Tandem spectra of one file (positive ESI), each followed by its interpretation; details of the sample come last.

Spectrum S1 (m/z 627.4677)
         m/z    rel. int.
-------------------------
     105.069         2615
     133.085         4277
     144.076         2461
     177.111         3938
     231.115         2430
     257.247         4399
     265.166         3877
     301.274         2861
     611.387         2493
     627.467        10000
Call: Ion C32H67O11+, likely [M+H]+ of C32H66O11; structure open. Elutes at 6.6 min.

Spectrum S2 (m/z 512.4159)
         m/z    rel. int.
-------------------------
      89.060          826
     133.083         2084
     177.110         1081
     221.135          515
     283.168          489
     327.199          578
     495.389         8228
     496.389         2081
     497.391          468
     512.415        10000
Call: [M+NH4]+ of C26H54O8; a weak lead is Dodecylheptaglycol, CCCCCCCCCCCCOCCOCCOCCOCCOCCOCCOCCO or something close to it. Class: Organooxygen compounds. This scan alone may not settle the call. Elutes at 6.6 min.
Structure candidates for C26H54O8 [M+NH4]+, most likely first: Dodecylheptaglycol, CCCCCCCCCCCCOCCOCCOCCOCCOCCOCCOCCO (0.55); something else (0.45)
Peak formulas, by exact mass: 89.060: C4H9O2+; 327.199: C14H31O8+ (loss of C12H27N); 495.389: C26H55O8+ (loss of NH3); 512.415: precursor

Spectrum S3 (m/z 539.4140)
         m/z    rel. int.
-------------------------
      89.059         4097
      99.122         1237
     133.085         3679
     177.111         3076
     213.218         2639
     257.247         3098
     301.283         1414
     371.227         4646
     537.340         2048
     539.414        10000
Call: Ion C28H59O9+, likely [M+H]+ of C28H58O9; structure open. Elutes at 6.6 min.

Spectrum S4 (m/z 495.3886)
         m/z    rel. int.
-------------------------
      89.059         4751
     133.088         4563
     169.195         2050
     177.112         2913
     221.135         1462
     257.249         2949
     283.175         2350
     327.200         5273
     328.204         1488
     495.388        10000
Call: Ion C26H55O8+, likely [M+H]+ of C26H54O8; structure open. Elutes at 6.6 min.

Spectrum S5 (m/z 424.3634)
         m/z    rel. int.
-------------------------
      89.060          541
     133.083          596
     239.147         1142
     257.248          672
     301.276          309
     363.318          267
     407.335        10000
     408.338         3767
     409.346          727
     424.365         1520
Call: [M+NH4]+ of C22H46O6; probably Laureth-5, CCCCCCCCCCCCOCCOCCOCCOCCOCCO or a near isomer. This scan alone may not settle the call. Elutes at 6.6 min.
Structure candidates for C22H46O6 [M+NH4]+, most likely first: Laureth-5, CCCCCCCCCCCCOCCOCCOCCOCCOCCO (0.77); something else (0.23)
Peak formulas, by exact mass: 407.335: C22H47O6+ (loss of NH3); 424.365: precursor

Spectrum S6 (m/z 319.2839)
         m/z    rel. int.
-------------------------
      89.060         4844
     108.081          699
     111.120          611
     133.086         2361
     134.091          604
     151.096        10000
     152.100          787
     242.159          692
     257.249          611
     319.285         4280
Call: Ion C18H39O4+, likely [M+H]+ of C18H38O4; structure open. This scan alone may not settle the call. Elutes at 6.6 min.
Structure candidates for C18H38O4 [M+H]+, most likely first: Triethylene Glycol Monododecyl Ether, CCCCCCCCCCCCOCCOCCOCCO (0.12); something else (0.88)
Peak formulas, by exact mass: 151.096: C6H15O4+ (loss of C12H24); 319.285: precursor

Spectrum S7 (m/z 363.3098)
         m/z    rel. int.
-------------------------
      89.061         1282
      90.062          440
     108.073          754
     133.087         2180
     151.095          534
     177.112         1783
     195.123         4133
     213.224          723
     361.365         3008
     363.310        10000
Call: [M+H]+ of C20H42O5; a weak lead is 3,6,9,12-Tetraoxatetracosan-1-ol, CCCCCCCCCCCCOCCOCCOCCOCCO or something close to it. Elutes at 6.6 min.

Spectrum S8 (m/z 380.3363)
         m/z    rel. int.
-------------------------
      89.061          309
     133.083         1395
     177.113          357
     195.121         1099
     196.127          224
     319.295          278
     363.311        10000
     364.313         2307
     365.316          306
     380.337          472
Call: [M+NH4]+ of C20H42O5; probably 3,6,9,12-Tetraoxatetracosan-1-ol, CCCCCCCCCCCCOCCOCCOCCOCCO or a near isomer. This scan alone may not settle the call. Elutes at 6.6 min.
Structure candidates for C20H42O5 [M+NH4]+, most likely first: 3,6,9,12-Tetraoxatetracosan-1-ol, CCCCCCCCCCCCOCCOCCOCCOCCO (0.76); something else (0.24)
Peak formulas, by exact mass: 195.121: C8H19O5+ (loss of C12H27N); 363.311: C20H43O5+ (loss of NH3); 380.337: precursor

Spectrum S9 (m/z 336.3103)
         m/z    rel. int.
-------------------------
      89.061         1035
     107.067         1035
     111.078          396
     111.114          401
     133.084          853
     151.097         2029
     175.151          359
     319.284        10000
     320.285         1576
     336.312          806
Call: Best ion formula, uncertain: C18H42NO4+. This scan alone may not settle the call. Elutes at 6.6 min.
Structure candidates for C18H38O4 [M+NH4]+, most likely first: Triethylene Glycol Monododecyl Ether, CCCCCCCCCCCCOCCOCCOCCO (0.10); something else (0.90)
Peak formulas, by exact mass: 151.097: C6H15O4+ (loss of C12H27N); 319.284: C18H39O4+ (loss of NH3); 336.312: precursor

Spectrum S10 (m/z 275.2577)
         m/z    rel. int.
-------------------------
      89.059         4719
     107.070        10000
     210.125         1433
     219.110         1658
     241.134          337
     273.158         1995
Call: [M+H]+ of C16H34O3; a weak lead is 2-(2-dodecoxyethoxy)ethanol, CCCCCCCCCCCCOCCOCCO or something close to it. This scan alone may not settle the call. Elutes at 6.7 min.
Structure candidates for C16H34O3 [M+H]+, most likely first: 2-(2-dodecoxyethoxy)ethanol, CCCCCCCCCCCCOCCOCCO (0.64); something else (0.36)
Peak formulas, by exact mass: 107.070: C4H11O3+ (loss of C12H24)

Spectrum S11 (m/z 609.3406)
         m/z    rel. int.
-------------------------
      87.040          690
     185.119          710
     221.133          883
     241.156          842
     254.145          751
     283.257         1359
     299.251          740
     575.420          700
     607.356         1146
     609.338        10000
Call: Best ion formula, uncertain: C34H50NaO8+. This ion alone may not settle the call. Elutes at 6.7 min.

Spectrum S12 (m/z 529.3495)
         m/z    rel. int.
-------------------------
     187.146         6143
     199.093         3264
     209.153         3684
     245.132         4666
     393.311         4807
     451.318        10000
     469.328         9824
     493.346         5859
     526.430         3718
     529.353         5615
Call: Best ion formula, uncertain: C32H49O6+. This scan alone may not settle the call. Some main peaks are unassigned, so the spectrum may be mixed. Elutes at 6.7 min.

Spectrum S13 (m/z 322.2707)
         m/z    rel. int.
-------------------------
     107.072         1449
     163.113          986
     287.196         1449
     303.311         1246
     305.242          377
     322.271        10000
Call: Ion formula C18H37NNaO2+; adduct and structure open. This ion alone may not settle the call. Elutes at 6.7 min.

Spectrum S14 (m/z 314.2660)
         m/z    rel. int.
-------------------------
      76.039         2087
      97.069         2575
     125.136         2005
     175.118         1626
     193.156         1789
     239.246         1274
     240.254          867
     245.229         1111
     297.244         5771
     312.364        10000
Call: Best ion formula, uncertain: C18H36NO3+. This scan alone may not settle the call. Elutes at 6.8 min.

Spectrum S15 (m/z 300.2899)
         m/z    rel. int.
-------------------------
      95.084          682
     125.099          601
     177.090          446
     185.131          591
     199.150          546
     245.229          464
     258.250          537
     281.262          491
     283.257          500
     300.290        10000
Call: Ion formula C18H38NO2+; adduct and structure open. Elutes at 6.8 min.

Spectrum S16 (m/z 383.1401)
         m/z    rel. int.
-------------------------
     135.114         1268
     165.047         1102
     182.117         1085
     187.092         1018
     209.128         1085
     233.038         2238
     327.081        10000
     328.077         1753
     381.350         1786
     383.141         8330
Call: Best ion formula, uncertain: C22H24O4P+. This scan alone may not settle the call. Elutes at 6.8 min.

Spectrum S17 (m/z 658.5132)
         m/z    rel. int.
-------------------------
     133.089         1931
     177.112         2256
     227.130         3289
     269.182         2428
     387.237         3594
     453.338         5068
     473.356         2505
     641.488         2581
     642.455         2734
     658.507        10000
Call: Best ion formula, uncertain: C33H72NO11+. This scan alone may not settle the call. Elutes at 6.8 min.

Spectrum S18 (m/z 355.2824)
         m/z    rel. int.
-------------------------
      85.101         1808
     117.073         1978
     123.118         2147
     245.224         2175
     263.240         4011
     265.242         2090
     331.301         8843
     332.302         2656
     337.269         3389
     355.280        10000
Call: Low-mass fragments fit 85.101 C6H13+. Elutes at 6.9 min.

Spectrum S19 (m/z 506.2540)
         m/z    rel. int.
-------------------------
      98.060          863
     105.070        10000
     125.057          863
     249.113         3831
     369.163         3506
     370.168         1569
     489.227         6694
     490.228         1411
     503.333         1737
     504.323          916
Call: Ion C30H36NO6+, likely [M+NH4]+ of C30H32O6; structure open. This scan alone may not settle the call. Elutes at 6.9 min.
Structure candidates for C30H32O6 [M+NH4]+, most likely first: Cc1ccc(C2OCC(C3OC(c4ccc(C)cc4)OC4COC(c5ccc(C)cc5)OC43)O2)cc1 (0.18); something else (0.82)
Peak formulas, by exact mass: 105.070: C8H9+; 249.113: C14H17O4+; 489.227: C30H33O6+ (loss of NH3)

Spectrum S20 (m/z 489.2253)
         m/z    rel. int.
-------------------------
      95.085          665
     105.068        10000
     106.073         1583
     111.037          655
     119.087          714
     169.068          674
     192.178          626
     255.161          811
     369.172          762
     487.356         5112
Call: Best ion formula, uncertain: C30H33O6+. This ion alone may not settle the call. Elutes at 6.9 min.
Peak formulas, by exact mass: 95.085: C7H11+; 105.068: C8H9+; 119.087: C9H11+

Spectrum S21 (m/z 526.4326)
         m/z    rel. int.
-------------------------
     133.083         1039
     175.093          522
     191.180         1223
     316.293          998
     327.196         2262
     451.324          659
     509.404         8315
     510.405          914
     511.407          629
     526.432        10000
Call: Ion C27H60NO8+, likely [M+NH4]+ of C27H56O8; structure open. Class: Organooxygen compounds. This scan alone may not settle the call. Elutes at 6.9 min.
Structure candidates for C27H56O8 [M+NH4]+, most likely first: CCCCCCCCCCCCCOCCOCCOCCOCCOCCOCCOCCO (0.18); CC(C)CCCCCCCCCCOCCOCCOCCOCCOCCOCCOCCO (0.13); something else (0.69)
Peak formulas, by exact mass: 191.180: C14H23+; 509.404: C27H57O8+ (loss of NH3); 526.432: precursor

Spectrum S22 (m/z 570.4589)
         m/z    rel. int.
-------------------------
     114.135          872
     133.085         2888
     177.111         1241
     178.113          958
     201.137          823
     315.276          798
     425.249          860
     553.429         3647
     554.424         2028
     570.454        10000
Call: Ion formula C29H64NO9+; adduct and structure open. This scan alone may not settle the call. Elutes at 6.9 min.

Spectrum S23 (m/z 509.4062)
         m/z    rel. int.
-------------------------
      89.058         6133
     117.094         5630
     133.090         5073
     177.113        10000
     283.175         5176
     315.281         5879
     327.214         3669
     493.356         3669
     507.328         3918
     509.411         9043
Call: Low-mass fragments fit 89.058 C4H9O2+. Commonly read as 89.058 (polyethylene glycol unit), though other structures fit. Elutes at 6.9 min.

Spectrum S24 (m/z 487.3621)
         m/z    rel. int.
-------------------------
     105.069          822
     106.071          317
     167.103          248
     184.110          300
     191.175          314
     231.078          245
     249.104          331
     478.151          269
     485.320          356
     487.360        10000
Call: Best ion formula, uncertain: C25H52NaO7+. This ion alone may not settle the call. Elutes at 6.9 min.

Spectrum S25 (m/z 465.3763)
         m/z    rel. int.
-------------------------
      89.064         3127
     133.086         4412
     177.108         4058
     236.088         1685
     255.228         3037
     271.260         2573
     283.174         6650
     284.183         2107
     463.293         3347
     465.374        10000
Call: Best ion formula, uncertain: C25H53O7+. Some main peaks are unassigned, so the spectrum may be mixed. Elutes at 6.9 min.

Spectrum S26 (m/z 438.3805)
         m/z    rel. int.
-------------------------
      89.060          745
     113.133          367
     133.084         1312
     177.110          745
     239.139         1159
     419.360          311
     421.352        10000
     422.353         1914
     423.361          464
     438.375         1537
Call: Ion C23H52NO6+, likely [M+NH4]+ of C23H48O6; structure open. This scan alone may not settle the call. Elutes at 6.9 min.
Structure candidates for C23H48O6 [M+NH4]+, most likely first: 2-[2-[2-[2-(2-tridecoxyethoxy)ethoxy]ethoxy]ethoxy]ethanol, CCCCCCCCCCCCCOCCOCCOCCOCCOCCO (0.10); CC(C)CCCCCCCCCCOCCOCCOCCOCCOCCO (0.03); something else (0.87)
Peak formulas, by exact mass: 421.352: C23H49O6+ (loss of NH3); 438.375: precursor

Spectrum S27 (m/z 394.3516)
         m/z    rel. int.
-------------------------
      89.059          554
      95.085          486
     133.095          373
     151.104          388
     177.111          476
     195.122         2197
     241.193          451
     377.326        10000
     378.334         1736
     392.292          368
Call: Ion C21H48NO5+, likely [M+NH4]+ of C21H44O5; structure open. This scan alone may not settle the call. Elutes at 7.0 min.
Structure candidates for C21H44O5 [M+NH4]+, most likely first: 2-[2-[2-(2-tridecoxyethoxy)ethoxy]ethoxy]ethanol, CCCCCCCCCCCCCOCCOCCOCCOCCO (0.21); 2-[2-[2-[2-(11-methyldodecoxy)ethoxy]ethoxy]ethoxy]ethanol, CC(C)CCCCCCCCCCOCCOCCOCCOCCO (0.09); CCCCCCCCCC(C)CCOCCOCCOCCOCCO (in silico) (0.03); something else (0.67)
Peak formulas, by exact mass: 95.085: C7H11+; 195.122: C8H19O5+ (loss of C13H29N); 377.326: C21H45O5+ (loss of NH3)

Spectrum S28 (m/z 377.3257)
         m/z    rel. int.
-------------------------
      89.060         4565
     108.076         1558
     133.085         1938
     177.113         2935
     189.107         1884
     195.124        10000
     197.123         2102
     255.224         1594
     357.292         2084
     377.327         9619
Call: Ion C21H45O5+, likely [M+H]+ of C21H44O5; structure open. Elutes at 7.0 min.

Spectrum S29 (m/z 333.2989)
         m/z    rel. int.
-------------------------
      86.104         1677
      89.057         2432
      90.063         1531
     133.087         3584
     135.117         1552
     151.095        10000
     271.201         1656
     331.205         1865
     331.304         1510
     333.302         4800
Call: Ion C19H41O4+, likely [M+H]+ of C19H40O4; structure open. Some main peaks are unassigned, so the spectrum may be mixed. Elutes at 7.0 min.

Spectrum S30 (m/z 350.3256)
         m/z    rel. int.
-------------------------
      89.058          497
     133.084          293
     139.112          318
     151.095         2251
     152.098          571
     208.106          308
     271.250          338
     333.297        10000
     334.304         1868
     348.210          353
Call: [M+NH4]+ of C19H40O4; a weak lead is 2-[2-(2-tridecoxyethoxy)ethoxy]ethanol, CCCCCCCCCCCCCOCCOCCOCCO or something close to it. This scan alone may not settle the call. Elutes at 7.0 min.
Structure candidates for C19H40O4 [M+NH4]+, most likely first: 2-[2-(2-tridecoxyethoxy)ethoxy]ethanol, CCCCCCCCCCCCCOCCOCCOCCO (0.65); something else (0.35)
Peak formulas, by exact mass: 333.297: C19H41O4+ (loss of NH3)

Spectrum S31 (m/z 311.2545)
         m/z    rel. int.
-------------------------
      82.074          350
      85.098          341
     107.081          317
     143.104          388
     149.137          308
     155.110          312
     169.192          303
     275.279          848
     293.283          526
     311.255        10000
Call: Best ion formula, uncertain: C17H36NaO3+. This ion alone may not settle the call. Elutes at 7.0 min.

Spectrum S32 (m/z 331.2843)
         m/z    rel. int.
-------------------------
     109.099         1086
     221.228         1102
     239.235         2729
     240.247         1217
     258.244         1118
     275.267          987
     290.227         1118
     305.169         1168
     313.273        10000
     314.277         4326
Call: A weak lead: MG 16:0, C19H38O4, [M+H]+. Elutes at 7.0 min.
Peak formulas, by exact mass: 239.235: C16H31O+ (loss of C3H8O3); 313.273: C19H37O3+ (loss of H2O)

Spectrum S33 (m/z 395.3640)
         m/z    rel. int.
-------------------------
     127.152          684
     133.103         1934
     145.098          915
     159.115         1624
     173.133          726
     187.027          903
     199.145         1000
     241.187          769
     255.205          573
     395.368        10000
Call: Ion formula C29H47+; adduct and structure open. This scan alone may not settle the call. Elutes at 7.1 min.

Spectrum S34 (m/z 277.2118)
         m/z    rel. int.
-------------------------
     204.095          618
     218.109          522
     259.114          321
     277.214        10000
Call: Best ion formula, uncertain: C16H30NaO2+. This ion alone may not settle the call. Elutes at 7.1 min.

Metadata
Species: Homo sapiens
MS platform: maXis
Preparation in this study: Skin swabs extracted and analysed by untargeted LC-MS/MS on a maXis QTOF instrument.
Material: skin swab
Clinical group: psoriasis
Title: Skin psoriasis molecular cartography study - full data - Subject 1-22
Keywords: Skin, Psoriasis
MassIVE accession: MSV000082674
